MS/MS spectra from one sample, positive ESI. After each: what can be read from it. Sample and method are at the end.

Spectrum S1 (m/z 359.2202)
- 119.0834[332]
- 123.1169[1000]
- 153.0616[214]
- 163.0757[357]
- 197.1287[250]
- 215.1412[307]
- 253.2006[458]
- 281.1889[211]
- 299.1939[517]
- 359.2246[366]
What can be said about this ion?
The ion is C22H31O4+. Eluted at 5.6 min.

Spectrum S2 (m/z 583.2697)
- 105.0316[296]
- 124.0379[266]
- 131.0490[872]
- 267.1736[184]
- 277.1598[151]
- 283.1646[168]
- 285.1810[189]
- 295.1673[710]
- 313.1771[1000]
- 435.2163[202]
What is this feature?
No formula scored well. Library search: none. Eluted at 5.6 min.

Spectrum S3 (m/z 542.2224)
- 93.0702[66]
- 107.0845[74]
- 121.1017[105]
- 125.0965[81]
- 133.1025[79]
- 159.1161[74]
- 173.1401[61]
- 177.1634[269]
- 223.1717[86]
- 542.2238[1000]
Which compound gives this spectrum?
Small ions: 159.1161 C12H15+, 107.0845 C8H11+. No formula scored well. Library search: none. Eluted at 5.6 min.

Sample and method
Sample origin: Euphorbia lagascae
Instrument: maXis
Sample metadata: setting: botanical garden greenhouse; material: whole plant, pooled specimens; method: LC-MS/MS reverse phase C18, ESI positive, qTOF maXis II; extract: ethyl acetate then acetonitrile
Project: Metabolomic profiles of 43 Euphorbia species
Tags: Euphorbia, LC-MS
